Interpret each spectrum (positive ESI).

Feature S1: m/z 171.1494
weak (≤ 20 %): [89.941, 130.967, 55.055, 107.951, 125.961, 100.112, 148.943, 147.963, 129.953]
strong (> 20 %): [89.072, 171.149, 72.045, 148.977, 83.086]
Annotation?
C9H19N2O+; most likely C9H18N2O as [M+H]+. No structure assigned. Estimated probability 0.88. Elutes at 504 s.
Possible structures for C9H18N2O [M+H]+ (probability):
  0.49 3-Cyclohexyl-1,1-dimethylurea, CN(C)C(=O)NC1CCCCC1
  0.51 not listed

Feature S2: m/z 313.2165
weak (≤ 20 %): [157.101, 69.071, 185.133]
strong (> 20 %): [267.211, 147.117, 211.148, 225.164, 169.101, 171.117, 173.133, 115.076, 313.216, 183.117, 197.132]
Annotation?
Losses from the precursor: CH2O2 to 267.211. Composition C21H29O2+; not identified further. Estimated probability 1.00. Elutes at 569 s.

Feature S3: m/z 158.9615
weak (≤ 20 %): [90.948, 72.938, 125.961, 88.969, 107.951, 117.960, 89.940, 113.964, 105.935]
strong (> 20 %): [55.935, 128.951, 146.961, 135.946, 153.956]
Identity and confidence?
Likely inorganic or metal-containing ion. Estimated probability 0.80. Elutes at 520 s.

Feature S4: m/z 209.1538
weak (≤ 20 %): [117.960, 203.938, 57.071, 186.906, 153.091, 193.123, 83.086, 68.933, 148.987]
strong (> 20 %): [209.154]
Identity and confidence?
Losses from the precursor: C4H8 to 153.091. Composition C13H21O2+; not identified further. A better scan would help confirm this. Elutes at 513 s.

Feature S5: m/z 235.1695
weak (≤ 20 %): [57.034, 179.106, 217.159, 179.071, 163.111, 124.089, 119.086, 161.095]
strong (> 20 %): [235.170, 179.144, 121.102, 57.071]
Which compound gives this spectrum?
Losses from the precursor: H2O to 217.159, C4H8 to 179.106. C15H23O2+; most likely C15H22O2 as [M+H]+. No structure assigned. Estimated probability 0.88. Elutes at 529 s.

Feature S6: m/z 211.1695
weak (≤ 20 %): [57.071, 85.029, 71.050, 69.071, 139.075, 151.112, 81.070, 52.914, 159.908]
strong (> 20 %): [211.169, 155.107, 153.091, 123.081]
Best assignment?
Losses from the precursor: C4H8 to 155.107. C13H23O2+; most likely C13H22O2 as [M+H]+. No structure assigned. Estimated probability 0.77. Elutes at 520 s.

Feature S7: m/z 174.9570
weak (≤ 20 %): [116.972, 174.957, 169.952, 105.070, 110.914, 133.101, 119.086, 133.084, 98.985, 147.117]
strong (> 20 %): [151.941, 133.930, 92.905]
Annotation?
Likely inorganic or metal-containing ion. Estimated probability 0.80. Elutes at 534 s.

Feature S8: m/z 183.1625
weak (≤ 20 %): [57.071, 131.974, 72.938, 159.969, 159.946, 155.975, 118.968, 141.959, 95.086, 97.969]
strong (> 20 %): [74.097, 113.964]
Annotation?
By mass alone: 74.097 C4H12N+. Elutes at 524 s.

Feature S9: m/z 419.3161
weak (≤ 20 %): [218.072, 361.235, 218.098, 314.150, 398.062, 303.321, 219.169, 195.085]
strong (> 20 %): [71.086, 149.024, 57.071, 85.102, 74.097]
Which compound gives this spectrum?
C26H43O4+; most likely C26H42O4 as [M+H]+. No structure assigned. Estimated probability 0.95. Elutes at 573 s.
Possible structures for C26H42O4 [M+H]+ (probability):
  0.30 Diisononyl phthalate, CC(C)CCCCCCOC(=O)c1ccccc1C(=O)OCCCCCCC(C)C
  0.05 Bis(3,5,5-trimethylhexyl) phthalate, CC(CCOC(=O)c1ccccc1C(=O)OCCC(C)CC(C)(C)C)CC(C)(C)C
  0.03 bis(2,4-dimethylheptyl) benzene-1,2-dicarboxylate, CCCC(C)CC(C)COC(=O)c1ccccc1C(=O)OCC(C)CC(C)CCC
  0.62 not listed

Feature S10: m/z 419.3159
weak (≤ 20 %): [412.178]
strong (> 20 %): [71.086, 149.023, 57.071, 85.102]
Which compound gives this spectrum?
C26H43O4+; most likely C26H42O4 as [M+H]+. No structure assigned. Estimated probability 0.98. Elutes at 517 s.
Possible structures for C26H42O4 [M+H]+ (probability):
  0.30 Diisononyl phthalate, CC(C)CCCCCCOC(=O)c1ccccc1C(=O)OCCCCCCC(C)C
  0.05 Bis(3,5,5-trimethylhexyl) phthalate, CC(CCOC(=O)c1ccccc1C(=O)OCCC(C)CC(C)(C)C)CC(C)(C)C
  0.03 bis(2,4-dimethylheptyl) benzene-1,2-dicarboxylate, CCCC(C)CC(C)COC(=O)c1ccccc1C(=O)OCC(C)CC(C)CCC
  0.62 not listed

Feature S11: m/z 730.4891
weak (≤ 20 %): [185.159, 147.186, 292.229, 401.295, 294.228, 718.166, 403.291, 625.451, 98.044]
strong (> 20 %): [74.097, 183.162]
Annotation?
By mass alone: 74.097 C4H12N+. Candidate ion formulas, none certain: C42H68NO9+ (59% of fragment height). Top candidate: [M+H]+ of C42H67NO9. Elutes at 548 s.

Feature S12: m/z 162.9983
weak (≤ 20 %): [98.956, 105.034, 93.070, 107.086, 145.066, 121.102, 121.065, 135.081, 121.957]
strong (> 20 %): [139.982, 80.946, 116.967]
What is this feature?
Likely inorganic or metal-containing ion. Estimated probability 0.80. Elutes at 558 s.

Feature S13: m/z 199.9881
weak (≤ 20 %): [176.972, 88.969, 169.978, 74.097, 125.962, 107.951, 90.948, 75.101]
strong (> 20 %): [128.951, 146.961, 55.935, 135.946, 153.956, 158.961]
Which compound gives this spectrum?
Likely inorganic or metal-containing ion. Estimated probability 0.80. Elutes at 502 s.

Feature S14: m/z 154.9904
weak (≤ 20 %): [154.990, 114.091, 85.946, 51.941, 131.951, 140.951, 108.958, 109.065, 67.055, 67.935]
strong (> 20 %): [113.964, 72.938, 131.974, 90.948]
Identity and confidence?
Likely inorganic or metal-containing ion. Estimated probability 0.80. Elutes at 511 s.

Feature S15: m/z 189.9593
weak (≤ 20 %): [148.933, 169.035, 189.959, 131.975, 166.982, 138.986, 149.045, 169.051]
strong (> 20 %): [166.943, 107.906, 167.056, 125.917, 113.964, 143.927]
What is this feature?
Likely inorganic or metal-containing ion. Estimated probability 0.80. Elutes at 515 s.

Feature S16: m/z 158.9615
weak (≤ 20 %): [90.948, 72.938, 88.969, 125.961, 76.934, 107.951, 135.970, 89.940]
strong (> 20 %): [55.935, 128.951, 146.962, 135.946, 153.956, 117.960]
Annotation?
Likely inorganic or metal-containing ion. Estimated probability 0.80. Elutes at 569 s.

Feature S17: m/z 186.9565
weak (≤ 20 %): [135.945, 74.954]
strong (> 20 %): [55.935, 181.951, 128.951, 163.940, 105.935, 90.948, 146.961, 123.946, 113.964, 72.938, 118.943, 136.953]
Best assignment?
Likely inorganic or metal-containing ion. Estimated probability 0.80. Elutes at 533 s.

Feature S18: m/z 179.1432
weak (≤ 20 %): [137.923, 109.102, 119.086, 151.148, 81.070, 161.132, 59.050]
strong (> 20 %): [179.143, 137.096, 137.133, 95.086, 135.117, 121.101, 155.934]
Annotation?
Losses from the precursor: H2O to 161.132, CO to 151.148, C2H2O to 137.133, C3H6 to 137.096. C12H19O+; most likely C12H18O as [M+H]+. No structure assigned. Estimated probability 0.74. Elutes at 554 s.

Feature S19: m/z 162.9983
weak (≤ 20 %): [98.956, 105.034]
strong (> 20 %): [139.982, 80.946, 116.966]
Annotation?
Likely inorganic or metal-containing ion. Estimated probability 0.80. Elutes at 536 s.

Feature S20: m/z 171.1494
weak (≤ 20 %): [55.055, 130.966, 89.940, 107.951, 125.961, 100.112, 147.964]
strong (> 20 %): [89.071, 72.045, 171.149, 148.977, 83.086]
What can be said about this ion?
C9H19N2O+; most likely C9H18N2O as [M+H]+. No structure assigned. Estimated probability 0.89. Elutes at 552 s.
Possible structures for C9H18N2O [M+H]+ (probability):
  0.14 3-Cyclohexyl-1,1-dimethylurea, CN(C)C(=O)NC1CCCCC1
  0.86 not listed

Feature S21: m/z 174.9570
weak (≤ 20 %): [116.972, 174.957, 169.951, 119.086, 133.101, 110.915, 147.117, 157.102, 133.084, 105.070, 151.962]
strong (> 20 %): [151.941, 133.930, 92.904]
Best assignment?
Likely inorganic or metal-containing ion. Estimated probability 0.80. Elutes at 557 s.

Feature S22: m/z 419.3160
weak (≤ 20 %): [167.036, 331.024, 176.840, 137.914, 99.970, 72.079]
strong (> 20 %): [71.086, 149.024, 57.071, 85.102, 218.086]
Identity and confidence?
C26H43O4+; most likely C26H42O4 as [M+H]+. No structure assigned. Likely class: Benzene and substituted derivatives. Estimated probability 0.96. Elutes at 551 s.
Possible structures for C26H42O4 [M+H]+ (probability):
  0.30 Diisononyl phthalate, CC(C)CCCCCCOC(=O)c1ccccc1C(=O)OCCCCCCC(C)C
  0.05 Bis(3,5,5-trimethylhexyl) phthalate, CC(CCOC(=O)c1ccccc1C(=O)OCCC(C)CC(C)(C)C)CC(C)(C)C
  0.03 bis(2,4-dimethylheptyl) benzene-1,2-dicarboxylate, CCCC(C)CC(C)COC(=O)c1ccccc1C(=O)OCC(C)CC(C)CCC
  0.62 not listed

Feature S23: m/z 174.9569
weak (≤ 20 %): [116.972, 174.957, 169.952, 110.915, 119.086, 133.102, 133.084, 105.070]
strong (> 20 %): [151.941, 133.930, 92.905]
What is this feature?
Likely inorganic or metal-containing ion. Estimated probability 0.80. Elutes at 507 s.

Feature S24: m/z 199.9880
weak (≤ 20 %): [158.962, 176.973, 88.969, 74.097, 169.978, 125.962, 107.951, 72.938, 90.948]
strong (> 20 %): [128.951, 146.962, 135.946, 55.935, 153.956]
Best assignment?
Likely inorganic or metal-containing ion. Estimated probability 0.80. Elutes at 539 s.

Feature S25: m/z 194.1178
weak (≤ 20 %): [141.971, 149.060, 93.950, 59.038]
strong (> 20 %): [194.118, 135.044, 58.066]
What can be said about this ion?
Losses from the precursor: C3H9N to 135.044. [M]+ of C11H16NO2; best candidate, uncertain: (4-carboxyphenyl)methyl-trimethylazanium, C[N+](C)(C)Cc1ccc(C(=O)O)cc1. Estimated probability 0.56. Elutes at 537 s.
Possible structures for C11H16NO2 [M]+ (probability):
  0.56 (4-carboxyphenyl)methyl-trimethylazanium, C[N+](C)(C)Cc1ccc(C(=O)O)cc1
  0.06 (3-carboxyphenyl)methyl-trimethylazanium, C[N+](C)(C)Cc1cccc(C(=O)O)c1
  0.38 not listed

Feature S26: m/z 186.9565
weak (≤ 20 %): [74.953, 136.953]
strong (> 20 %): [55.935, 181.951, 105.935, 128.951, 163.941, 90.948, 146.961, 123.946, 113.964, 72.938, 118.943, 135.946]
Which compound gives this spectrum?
Likely inorganic or metal-containing ion. Estimated probability 0.80. Elutes at 503 s.

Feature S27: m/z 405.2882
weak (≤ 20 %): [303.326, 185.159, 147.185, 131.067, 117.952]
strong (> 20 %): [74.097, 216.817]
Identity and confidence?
Tentative composition C22H42KN2O2+. This ion alone may not settle the call. Estimated probability 0.54. Elutes at 546 s.

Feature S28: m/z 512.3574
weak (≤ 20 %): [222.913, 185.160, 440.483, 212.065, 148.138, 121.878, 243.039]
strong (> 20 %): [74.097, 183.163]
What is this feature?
By mass alone: 74.097 C4H12N+. Candidate ion formulas, none certain: C28H50NO7+ (52% of fragment height). Elutes at 539 s.

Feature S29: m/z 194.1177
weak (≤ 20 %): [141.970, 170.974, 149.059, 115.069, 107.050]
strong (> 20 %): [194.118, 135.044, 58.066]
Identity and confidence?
Losses from the precursor: C3H9N to 135.044. [M]+ of C11H16NO2; best candidate, uncertain: (4-carboxyphenyl)methyl-trimethylazanium, C[N+](C)(C)Cc1ccc(C(=O)O)cc1. Estimated probability 0.57. Elutes at 508 s.
Possible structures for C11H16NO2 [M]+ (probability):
  0.57 (4-carboxyphenyl)methyl-trimethylazanium, C[N+](C)(C)Cc1ccc(C(=O)O)cc1
  0.06 (3-carboxyphenyl)methyl-trimethylazanium, C[N+](C)(C)Cc1cccc(C(=O)O)c1
  0.37 not listed

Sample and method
Mass spectrometer: Q Exactive HF
Run type: blank
Method: LC-MS/MS positive mode, Q Exactive HF
Data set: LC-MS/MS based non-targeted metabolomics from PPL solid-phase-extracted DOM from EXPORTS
